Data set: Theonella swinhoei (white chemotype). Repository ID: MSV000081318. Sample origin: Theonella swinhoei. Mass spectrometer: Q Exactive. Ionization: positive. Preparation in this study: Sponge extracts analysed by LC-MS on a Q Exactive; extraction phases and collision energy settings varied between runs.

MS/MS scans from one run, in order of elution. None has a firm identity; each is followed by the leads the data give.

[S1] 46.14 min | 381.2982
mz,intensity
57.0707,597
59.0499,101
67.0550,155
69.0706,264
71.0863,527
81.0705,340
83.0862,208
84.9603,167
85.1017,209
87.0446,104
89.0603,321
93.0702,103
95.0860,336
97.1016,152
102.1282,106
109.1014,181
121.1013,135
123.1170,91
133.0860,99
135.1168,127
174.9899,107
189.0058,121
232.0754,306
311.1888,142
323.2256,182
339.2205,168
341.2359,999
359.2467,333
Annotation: Small ions: 135.1168 C10H15+, 123.1170 C9H15+, 121.1013 C9H13+, 109.1014 C8H13+, 102.1282 C6H16N+, 97.1016 C7H13+, 95.0860 C7H11+, 93.0702 C7H9+, 89.0603 C4H9O2+, 87.0446 C4H7O2+, 85.1017 C6H13+, 83.0862 C6H11+, 81.0705 C6H9+, 71.0863 C5H11+, 69.0706 C5H9+, 67.0550 C5H7+, 59.0499 C3H7O+. Often a marker: 89.0603 (polyethylene glycol unit); isomers are possible. No formula scored well. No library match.

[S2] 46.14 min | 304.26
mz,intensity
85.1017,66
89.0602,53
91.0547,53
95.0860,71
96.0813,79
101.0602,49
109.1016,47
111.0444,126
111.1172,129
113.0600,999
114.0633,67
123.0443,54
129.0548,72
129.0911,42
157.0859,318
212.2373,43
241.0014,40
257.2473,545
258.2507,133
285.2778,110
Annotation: Small ions: 111.1172 C8H15+, 96.0813 C6H10N+, 95.0860 C7H11+, 91.0547 C7H7+, 89.0602 C4H9O2+, 85.1017 C6H13+. No formula scored well. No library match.

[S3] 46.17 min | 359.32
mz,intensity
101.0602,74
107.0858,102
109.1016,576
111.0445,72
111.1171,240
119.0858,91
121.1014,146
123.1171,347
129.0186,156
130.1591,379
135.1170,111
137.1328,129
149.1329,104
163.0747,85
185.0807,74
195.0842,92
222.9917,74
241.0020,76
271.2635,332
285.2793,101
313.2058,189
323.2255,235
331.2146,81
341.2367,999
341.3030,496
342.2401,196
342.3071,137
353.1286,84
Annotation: Small ions: 149.1329 C11H17+, 137.1328 C10H17+, 135.1170 C10H15+, 130.1591 C8H20N+, 123.1171 C9H15+, 121.1014 C9H13+, 119.0858 C9H11+, 111.1171 C8H15+, 111.0445 C6H7O2+, 109.1016 C8H13+, 107.0858 C8H11+, 101.0602 C5H9O2+. No formula scored well. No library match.

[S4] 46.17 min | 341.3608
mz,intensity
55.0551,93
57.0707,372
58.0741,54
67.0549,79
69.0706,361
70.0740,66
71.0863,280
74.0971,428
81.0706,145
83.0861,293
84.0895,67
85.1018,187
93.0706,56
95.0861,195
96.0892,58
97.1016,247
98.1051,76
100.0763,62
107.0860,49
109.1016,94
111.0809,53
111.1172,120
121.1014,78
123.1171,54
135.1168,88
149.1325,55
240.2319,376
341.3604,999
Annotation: Small ions: 135.1168 C10H15+, 123.1171 C9H15+, 121.1014 C9H13+, 111.1172 C8H15+, 111.0809 C7H11O+, 109.1016 C8H13+, 107.0860 C8H11+, 100.0763 C5H10NO+, 97.1016 C7H13+, 95.0861 C7H11+, 93.0706 C7H9+, 85.1018 C6H13+, 83.0861 C6H11+, 81.0706 C6H9+, 74.0971 C4H12N+, 71.0863 C5H11+, 69.0706 C5H9+, 67.0549 C5H7+, 57.0707 C4H9+. No formula scored well. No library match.

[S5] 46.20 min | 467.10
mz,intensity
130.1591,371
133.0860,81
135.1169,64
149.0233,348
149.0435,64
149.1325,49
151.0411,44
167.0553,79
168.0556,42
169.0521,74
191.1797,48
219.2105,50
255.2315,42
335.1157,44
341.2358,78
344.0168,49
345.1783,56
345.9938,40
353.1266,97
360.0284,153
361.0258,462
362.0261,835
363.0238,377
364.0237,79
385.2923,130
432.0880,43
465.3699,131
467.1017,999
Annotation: Small ions: 149.1325 C11H17+, 135.1169 C10H15+, 130.1591 C8H20N+. No formula scored well. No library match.

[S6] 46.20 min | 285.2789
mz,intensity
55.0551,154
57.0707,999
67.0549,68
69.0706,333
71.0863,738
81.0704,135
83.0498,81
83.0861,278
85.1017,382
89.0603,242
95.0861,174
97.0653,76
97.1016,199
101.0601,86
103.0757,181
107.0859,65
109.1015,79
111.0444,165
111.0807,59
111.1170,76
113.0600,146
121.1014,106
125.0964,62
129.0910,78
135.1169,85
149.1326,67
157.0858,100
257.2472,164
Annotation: Small ions: 111.1170 C8H15+, 103.0757 C5H11O2+, 101.0601 C5H9O2+, 97.1016 C7H13+, 89.0603 C4H9O2+, 85.1017 C6H13+, 83.0861 C6H11+, 83.0498 C5H7O+, 81.0704 C6H9+, 71.0863 C5H11+, 69.0706 C5H9+, 67.0549 C5H7+, 57.0707 C4H9+, 55.0551 C4H7+. Often a marker: 89.0603 (polyethylene glycol unit); isomers are possible. No formula scored well. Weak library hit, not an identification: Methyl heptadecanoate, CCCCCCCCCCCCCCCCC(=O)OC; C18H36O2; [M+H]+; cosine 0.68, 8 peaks.

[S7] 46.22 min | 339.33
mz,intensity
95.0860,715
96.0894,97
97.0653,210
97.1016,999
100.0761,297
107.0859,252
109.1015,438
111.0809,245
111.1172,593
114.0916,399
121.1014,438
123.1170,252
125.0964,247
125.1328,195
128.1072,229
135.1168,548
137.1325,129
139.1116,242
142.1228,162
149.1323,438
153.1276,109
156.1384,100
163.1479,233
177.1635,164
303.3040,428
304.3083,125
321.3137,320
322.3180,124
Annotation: Small ions: 137.1325 C10H17+, 135.1168 C10H15+, 128.1072 C7H14NO+, 125.1328 C9H17+, 125.0964 C8H13O+, 123.1170 C9H15+, 121.1014 C9H13+, 114.0916 C6H12NO+, 111.1172 C8H15+, 111.0809 C7H11O+, 109.1015 C8H13+, 107.0859 C8H11+, 100.0761 C5H10NO+, 97.1016 C7H13+, 97.0653 C6H9O+, 95.0860 C7H11+. No formula scored well. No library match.

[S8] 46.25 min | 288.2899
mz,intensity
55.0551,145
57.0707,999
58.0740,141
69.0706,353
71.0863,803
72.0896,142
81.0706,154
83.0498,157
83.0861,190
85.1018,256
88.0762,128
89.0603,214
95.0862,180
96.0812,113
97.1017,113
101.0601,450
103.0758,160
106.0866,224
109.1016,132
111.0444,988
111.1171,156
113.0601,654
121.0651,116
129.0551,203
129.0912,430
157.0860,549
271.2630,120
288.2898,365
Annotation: Small ions: 106.0866 C4H12NO2+, 103.0758 C5H11O2+, 89.0603 C4H9O2+, 88.0762 C4H10NO+, 85.1018 C6H13+, 83.0861 C6H11+, 83.0498 C5H7O+, 81.0706 C6H9+, 71.0863 C5H11+, 69.0706 C5H9+, 57.0707 C4H9+, 55.0551 C4H7+. Often a marker: 89.0603 (polyethylene glycol unit); isomers are possible. No formula scored well. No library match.

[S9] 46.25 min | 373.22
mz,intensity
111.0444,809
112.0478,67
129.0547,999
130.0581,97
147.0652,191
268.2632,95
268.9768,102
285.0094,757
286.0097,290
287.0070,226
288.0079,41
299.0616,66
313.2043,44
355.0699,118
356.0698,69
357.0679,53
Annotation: Small ions: 129.0547 C6H9O3+, 111.0444 C6H7O2+. No formula scored well. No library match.

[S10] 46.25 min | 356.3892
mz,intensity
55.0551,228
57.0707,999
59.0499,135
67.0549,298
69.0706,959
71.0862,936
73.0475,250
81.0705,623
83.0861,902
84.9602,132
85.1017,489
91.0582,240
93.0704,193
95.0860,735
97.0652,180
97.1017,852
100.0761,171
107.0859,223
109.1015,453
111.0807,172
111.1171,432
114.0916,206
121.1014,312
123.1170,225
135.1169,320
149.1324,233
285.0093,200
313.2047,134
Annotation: Small ions: 135.1169 C10H15+, 123.1170 C9H15+, 121.1014 C9H13+, 114.0916 C6H12NO+, 111.1171 C8H15+, 111.0807 C7H11O+, 109.1015 C8H13+, 107.0859 C8H11+, 100.0761 C5H10NO+, 97.1017 C7H13+, 97.0652 C6H9O+, 95.0860 C7H11+, 93.0704 C7H9+, 85.1017 C6H13+, 83.0861 C6H11+, 81.0705 C6H9+, 71.0862 C5H11+, 69.0706 C5H9+, 67.0549 C5H7+, 59.0499 C3H7O+, 57.0707 C4H9+, 55.0551 C4H7+. No formula scored well. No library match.

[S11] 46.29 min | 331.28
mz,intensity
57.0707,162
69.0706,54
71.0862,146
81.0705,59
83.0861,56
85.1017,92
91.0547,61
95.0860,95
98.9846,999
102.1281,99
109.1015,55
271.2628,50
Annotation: Small ions: 109.1015 C8H13+, 102.1281 C6H16N+, 95.0860 C7H11+, 91.0547 C7H7+, 85.1017 C6H13+, 83.0861 C6H11+, 81.0705 C6H9+, 71.0862 C5H11+, 69.0706 C5H9+, 57.0707 C4H9+. No formula scored well. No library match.

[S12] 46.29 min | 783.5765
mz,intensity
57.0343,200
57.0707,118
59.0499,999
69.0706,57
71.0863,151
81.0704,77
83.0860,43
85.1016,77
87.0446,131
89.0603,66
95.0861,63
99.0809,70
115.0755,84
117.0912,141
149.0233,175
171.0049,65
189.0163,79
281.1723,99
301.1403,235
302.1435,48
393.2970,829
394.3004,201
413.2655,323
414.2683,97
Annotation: Small ions: 117.0912 C6H13O2+, 115.0755 C6H11O2+, 99.0809 C6H11O+, 95.0861 C7H11+, 89.0603 C4H9O2+, 87.0446 C4H7O2+, 85.1016 C6H13+, 81.0704 C6H9+, 71.0863 C5H11+, 69.0706 C5H9+, 59.0499 C3H7O+, 57.0707 C4H9+, 57.0343 C3H5O+. No formula scored well. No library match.

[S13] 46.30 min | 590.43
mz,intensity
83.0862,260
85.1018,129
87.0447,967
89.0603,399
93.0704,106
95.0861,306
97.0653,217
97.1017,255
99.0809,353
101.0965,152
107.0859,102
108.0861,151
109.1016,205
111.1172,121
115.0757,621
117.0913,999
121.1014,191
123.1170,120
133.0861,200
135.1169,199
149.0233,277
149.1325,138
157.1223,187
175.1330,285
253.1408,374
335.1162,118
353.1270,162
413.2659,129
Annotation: Small ions: 149.1325 C11H17+, 135.1169 C10H15+, 133.0861 C6H13O3+, 123.1170 C9H15+, 121.1014 C9H13+, 117.0913 C6H13O2+, 115.0757 C6H11O2+, 111.1172 C8H15+, 109.1016 C8H13+, 107.0859 C8H11+, 101.0965 C6H13O+, 99.0809 C6H11O+, 97.1017 C7H13+, 97.0653 C6H9O+, 95.0861 C7H11+, 93.0704 C7H9+, 89.0603 C4H9O2+, 87.0447 C4H7O2+, 85.1018 C6H13+, 83.0862 C6H11+. Often a marker: 133.0861 (polyethylene glycol unit), 89.0603 (polyethylene glycol unit); isomers are possible. No formula scored well. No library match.

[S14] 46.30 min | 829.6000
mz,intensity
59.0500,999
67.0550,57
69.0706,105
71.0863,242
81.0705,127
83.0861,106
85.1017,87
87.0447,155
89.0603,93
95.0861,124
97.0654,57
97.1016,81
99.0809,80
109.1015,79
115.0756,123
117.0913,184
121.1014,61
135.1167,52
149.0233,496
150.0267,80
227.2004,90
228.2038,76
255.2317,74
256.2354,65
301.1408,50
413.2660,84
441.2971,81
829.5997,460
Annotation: Small ions: 121.1014 C9H13+, 117.0913 C6H13O2+, 115.0756 C6H11O2+, 109.1015 C8H13+, 99.0809 C6H11O+, 97.1016 C7H13+, 97.0654 C6H9O+, 95.0861 C7H11+, 89.0603 C4H9O2+, 87.0447 C4H7O2+, 85.1017 C6H13+, 83.0861 C6H11+, 81.0705 C6H9+, 71.0863 C5H11+, 69.0706 C5H9+, 67.0550 C5H7+, 59.0500 C3H7O+. No formula scored well. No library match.

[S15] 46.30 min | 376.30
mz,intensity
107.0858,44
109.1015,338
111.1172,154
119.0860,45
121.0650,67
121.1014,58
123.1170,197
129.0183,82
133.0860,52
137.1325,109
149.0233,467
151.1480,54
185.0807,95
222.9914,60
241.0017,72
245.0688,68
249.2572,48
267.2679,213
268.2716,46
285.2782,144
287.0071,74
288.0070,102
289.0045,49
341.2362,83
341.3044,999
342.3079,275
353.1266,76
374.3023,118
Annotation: Small ions: 137.1325 C10H17+, 123.1170 C9H15+, 121.1014 C9H13+, 121.0650 C8H9O+, 111.1172 C8H15+, 109.1015 C8H13+. No formula scored well. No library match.

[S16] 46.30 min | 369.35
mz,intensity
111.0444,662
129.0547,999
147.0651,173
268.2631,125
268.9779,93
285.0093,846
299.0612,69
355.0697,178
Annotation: Reads as siloxane background ion. Confidence 0.95.

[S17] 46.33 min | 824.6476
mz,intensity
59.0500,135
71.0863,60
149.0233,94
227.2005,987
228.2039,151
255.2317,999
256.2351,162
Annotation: Small ions: 71.0863 C5H11+, 59.0500 C3H7O+. No formula scored well. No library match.

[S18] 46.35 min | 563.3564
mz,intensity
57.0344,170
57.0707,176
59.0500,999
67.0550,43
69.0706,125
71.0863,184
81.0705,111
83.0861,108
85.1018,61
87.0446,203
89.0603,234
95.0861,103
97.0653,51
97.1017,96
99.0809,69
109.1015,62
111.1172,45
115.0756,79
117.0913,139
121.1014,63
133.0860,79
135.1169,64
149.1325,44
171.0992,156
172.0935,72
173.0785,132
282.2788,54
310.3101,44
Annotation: Small ions: 135.1169 C10H15+, 121.1014 C9H13+, 117.0913 C6H13O2+, 115.0756 C6H11O2+, 109.1015 C8H13+, 99.0809 C6H11O+, 97.1017 C7H13+, 97.0653 C6H9O+, 95.0861 C7H11+, 89.0603 C4H9O2+, 87.0446 C4H7O2+, 85.1018 C6H13+, 83.0861 C6H11+, 81.0705 C6H9+, 71.0863 C5H11+, 69.0706 C5H9+, 59.0500 C3H7O+. Often a marker: 89.0603 (polyethylene glycol unit); isomers are possible. No formula scored well. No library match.

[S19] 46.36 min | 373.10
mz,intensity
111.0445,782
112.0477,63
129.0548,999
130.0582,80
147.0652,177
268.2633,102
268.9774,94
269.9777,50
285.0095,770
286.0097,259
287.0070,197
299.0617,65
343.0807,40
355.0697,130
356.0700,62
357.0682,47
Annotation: Likely magnesium adduct ion: MgC18H18N2O4Na+. Confidence 0.52.
